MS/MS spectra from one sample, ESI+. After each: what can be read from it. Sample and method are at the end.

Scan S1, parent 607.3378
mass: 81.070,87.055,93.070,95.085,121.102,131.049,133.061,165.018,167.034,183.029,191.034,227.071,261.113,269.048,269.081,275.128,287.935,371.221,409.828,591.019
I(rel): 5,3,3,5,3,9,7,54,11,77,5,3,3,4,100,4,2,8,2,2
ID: By mass alone: 95.085 C7H11+. Ranked ion formulas (unconfirmed): C35H47N2O7+ (87% of fragment height). RT 12.5 min.

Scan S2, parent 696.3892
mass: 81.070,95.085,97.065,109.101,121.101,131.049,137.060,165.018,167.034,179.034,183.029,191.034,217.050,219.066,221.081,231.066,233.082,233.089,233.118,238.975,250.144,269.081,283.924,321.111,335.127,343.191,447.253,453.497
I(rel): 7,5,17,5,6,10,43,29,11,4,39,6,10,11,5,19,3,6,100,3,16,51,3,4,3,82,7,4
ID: By mass alone: 137.060 C8H9O2+, 121.101 C9H13+, 97.065 C6H9O+, 95.085 C7H11+, 81.070 C6H9+. RT 12.5 min.

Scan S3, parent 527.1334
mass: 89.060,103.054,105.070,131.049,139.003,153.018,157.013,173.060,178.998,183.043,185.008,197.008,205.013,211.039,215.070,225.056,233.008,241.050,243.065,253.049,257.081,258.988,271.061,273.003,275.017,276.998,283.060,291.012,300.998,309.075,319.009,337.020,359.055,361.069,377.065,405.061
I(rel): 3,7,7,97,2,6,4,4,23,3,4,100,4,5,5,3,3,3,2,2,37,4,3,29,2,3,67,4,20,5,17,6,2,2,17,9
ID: Best ion formula, uncertain: C30H23O9+. Estimated probability 0.83. RT 12.5 min.
Peaks:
- 103.054 = C8H7+
- 105.070 = C8H9+
- 131.049 = C9H7O+
- 153.018 = C7H5O4+
- 157.013 = C6H5O5+
- 197.008 = C8H5O6+
- 211.039 = C13H7O3+
- 215.070 = C13H11O3+
- 257.081 = C15H13O4+
- 283.060 = C16H11O5+
- 309.075 = C18H13O5+
- 377.065 = C21H13O7+ loss of C9H10O2
- 405.061 = C22H13O8+ loss of C8H10O

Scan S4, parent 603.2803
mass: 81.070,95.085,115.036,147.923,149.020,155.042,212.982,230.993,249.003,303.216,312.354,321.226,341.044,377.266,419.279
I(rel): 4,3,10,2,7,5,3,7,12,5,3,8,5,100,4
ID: A weak lead: SQMG 18:2, C27H48O11S, [M+Na]+. Estimated probability 0.62. RT 12.7 min.
Peaks:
- 115.036 = C3H8NaO3+
- 149.020 = C6H6NaO3+
- 230.993 = C6H8NaO6S+
- 303.216 = C16H31O5+
- 321.226 = C16H33O6+
- 377.266 = C21H38NaO4+

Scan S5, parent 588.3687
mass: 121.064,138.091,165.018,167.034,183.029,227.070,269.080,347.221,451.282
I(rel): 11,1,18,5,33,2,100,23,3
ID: Ranked ion formulas (unconfirmed): C37H50NO5+ (100% of fragment height). Under C37H50NO5+: main product ions: 347.221 C21H31O4+, 269.080 C16H13O4+, 183.029 C8H7O5+, 167.034 C8H7O4+, 165.018 C8H5O4+, 121.064 C8H9O+. RT 12.8 min.

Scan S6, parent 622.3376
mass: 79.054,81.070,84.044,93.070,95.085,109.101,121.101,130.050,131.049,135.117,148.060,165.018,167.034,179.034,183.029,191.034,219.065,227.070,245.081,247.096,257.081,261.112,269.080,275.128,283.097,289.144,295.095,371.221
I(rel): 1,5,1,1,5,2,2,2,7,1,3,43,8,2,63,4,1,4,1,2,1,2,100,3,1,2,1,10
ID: Ranked ion formulas (unconfirmed): C36H48NO8+ (100% of fragment height). Under C36H48NO8+: main product ions: 371.221 C23H31O4+, 269.080 C16H13O4+, 191.034 C10H7O4+, 183.029 C8H7O5+, 167.034 C8H7O4+, 165.018 C8H5O4+, 131.049 C9H7O+, 95.085 C7H11+, 81.070 C6H9+. RT 12.8 min.

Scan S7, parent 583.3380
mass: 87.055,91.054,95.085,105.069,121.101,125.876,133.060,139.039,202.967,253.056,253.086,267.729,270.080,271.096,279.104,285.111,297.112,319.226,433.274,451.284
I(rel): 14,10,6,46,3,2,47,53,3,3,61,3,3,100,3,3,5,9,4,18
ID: By mass alone: 139.039 C7H7O3+, 105.069 C8H9+, 95.085 C7H11+, 91.054 C7H7+, 87.055 C3H7N2O+. Ranked ion formulas (unconfirmed): C33H47N2O7+ (88% of fragment height). RT 12.8 min.

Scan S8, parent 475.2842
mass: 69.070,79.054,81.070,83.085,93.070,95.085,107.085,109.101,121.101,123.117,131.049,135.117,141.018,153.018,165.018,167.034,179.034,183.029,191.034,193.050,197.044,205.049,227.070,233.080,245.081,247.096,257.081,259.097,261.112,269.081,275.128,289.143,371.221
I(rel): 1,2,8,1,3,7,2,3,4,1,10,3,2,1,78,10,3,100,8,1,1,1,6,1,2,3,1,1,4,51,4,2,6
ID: By mass alone: 95.085 C7H11+, 81.070 C6H9+. Ranked ion formulas (unconfirmed): C23H43N2O6S+ (95% of fragment height). RT 12.9 min.

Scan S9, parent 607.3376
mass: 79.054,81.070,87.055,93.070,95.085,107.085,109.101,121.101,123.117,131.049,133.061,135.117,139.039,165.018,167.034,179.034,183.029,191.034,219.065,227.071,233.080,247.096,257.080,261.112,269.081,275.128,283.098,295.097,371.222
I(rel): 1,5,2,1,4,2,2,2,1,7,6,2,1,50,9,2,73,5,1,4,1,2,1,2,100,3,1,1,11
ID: Ranked ion formulas (unconfirmed): C35H47N2O7+ (100% of fragment height). RT 12.9 min.

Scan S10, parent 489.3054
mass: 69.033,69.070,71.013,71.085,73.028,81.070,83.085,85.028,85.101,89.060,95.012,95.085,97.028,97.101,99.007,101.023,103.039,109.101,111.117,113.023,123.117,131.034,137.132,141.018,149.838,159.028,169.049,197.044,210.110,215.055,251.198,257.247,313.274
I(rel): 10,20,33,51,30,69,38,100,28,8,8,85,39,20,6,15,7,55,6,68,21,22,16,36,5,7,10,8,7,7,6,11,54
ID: Best ion formula, uncertain: C25H45O9+. Estimated probability 0.81. RT 13.0 min.
Peaks:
- 69.033 = C4H5O+
- 69.070 = C5H9+
- 71.013 = C3H3O2+
- 71.085 = C5H11+
- 73.028 = C3H5O2+
- 81.070 = C6H9+
- 83.085 = C6H11+
- 85.028 = C4H5O2+
- 85.101 = C6H13+
- 89.060 = C4H9O2+
- 95.012 = C5H3O2+
- 95.085 = C7H11+
- 97.028 = C5H5O2+
- 97.101 = C7H13+
- 99.007 = C4H3O3+
- 101.023 = C4H5O3+
- 103.039 = C4H7O3+
- 109.101 = C8H13+
- 111.117 = C8H15+
- 113.023 = C5H5O3+
- 123.117 = C9H15+
- 131.034 = C5H7O4+
- 137.132 = C10H17+
- 141.018 = C6H5O4+
- 159.028 = C6H7O5+
- 169.049 = C8H9O4+
- 197.044 = C9H9O5+
- 215.055 = C9H11O6+
- 257.247 = C16H33O2+
- 313.274 = C19H37O3+ loss of C6H8O6

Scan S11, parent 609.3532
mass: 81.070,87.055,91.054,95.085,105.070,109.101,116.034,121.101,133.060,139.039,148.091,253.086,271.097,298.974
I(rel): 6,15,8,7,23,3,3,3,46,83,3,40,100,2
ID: By mass alone: 139.039 C7H7O3+, 105.070 C8H9+, 95.085 C7H11+, 91.054 C7H7+, 87.055 C3H7N2O+, 81.070 C6H9+. Ranked ion formulas (unconfirmed): C35H49N2O7+ (94% of fragment height). RT 13.1 min.

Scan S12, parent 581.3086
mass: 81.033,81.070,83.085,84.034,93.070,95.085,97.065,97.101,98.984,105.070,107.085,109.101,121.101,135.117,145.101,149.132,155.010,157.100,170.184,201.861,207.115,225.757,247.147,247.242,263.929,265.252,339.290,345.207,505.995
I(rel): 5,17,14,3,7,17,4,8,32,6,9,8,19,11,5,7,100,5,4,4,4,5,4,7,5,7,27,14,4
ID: A weak lead: LPI 18:1, C27H51O12P, [M+H-H2O]+. Estimated probability 0.53. RT 13.1 min.
Peaks:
- 81.033 = C5H5O+
- 81.070 = C6H9+
- 83.085 = C6H11+
- 93.070 = C7H9+
- 95.085 = C7H11+
- 97.101 = C7H13+
- 98.984 = H4O4P+
- 105.070 = C8H9+
- 107.085 = C8H11+
- 109.101 = C8H13+
- 121.101 = C9H13+
- 135.117 = C10H15+
- 145.101 = C11H13+
- 149.132 = C11H17+
- 155.010 = C3H8O5P+
- 157.100 = C12H13+
- 207.115 = C9H20O3P+
- 247.147 = C19H19+
- 247.242 = C18H31+
- 265.252 = C18H33O+
- 339.290 = C21H39O3+

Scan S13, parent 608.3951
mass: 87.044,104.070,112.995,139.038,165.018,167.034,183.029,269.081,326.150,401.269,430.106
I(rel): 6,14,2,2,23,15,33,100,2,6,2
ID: Ranked ion formulas (unconfirmed): C37H54NO6+ (93% of fragment height). Under C37H54NO6+: fragment formulas: 401.269 C25H37O4+, 269.081 C16H13O4+, 183.029 C8H7O5+, 167.034 C8H7O4+, 165.018 C8H5O4+, 104.070 C4H10NO2+, 87.044 C4H7O2+. RT 13.3 min.

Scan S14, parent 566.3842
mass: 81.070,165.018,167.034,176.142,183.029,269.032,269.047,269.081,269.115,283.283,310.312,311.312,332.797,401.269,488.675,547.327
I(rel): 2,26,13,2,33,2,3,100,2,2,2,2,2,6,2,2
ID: Ranked ion formulas (unconfirmed): C35H52NO5+ (74% of fragment height). Under C35H52NO5+: main product ions: 401.269 C25H37O4+, 269.081 C16H13O4+, 183.029 C8H7O5+, 167.034 C8H7O4+, 165.018 C8H5O4+. RT 13.3 min.

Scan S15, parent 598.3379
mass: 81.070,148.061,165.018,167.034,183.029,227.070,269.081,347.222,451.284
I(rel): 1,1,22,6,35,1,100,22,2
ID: Best ion formula, uncertain: C34H48NO8+. Estimated probability 0.51. RT 13.3 min.
Peaks:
- 165.018 = C8H5O4+
- 167.034 = C8H7O4+
- 183.029 = C8H7O5+
- 269.081 = C16H13O4+
- 347.222 = C21H31O4+

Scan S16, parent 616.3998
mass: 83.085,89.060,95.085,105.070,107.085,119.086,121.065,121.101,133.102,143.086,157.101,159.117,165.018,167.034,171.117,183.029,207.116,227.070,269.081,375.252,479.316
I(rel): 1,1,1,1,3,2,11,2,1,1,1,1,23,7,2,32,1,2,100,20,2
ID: Ranked ion formulas (unconfirmed): C39H54NO5+ (98% of fragment height). Under C39H54NO5+: fragments: 375.252 C23H35O4+, 269.081 C16H13O4+, 183.029 C8H7O5+, 167.034 C8H7O4+, 165.018 C8H5O4+, 121.065 C8H9O+. RT 13.4 min.

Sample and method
Organism or sample type: Piper
Acquired on: Orbitrap ID-X
Preparation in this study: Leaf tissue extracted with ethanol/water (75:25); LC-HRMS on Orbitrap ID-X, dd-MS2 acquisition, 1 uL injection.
Extract: ethanol/water 75:25
Method: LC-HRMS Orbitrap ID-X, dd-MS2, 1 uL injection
Material: leaf
Dataset: Piper Plants LC-HRMS Screening
Keywords: Piper, Plants, DDA Acquisition, Alkaloids
Accession: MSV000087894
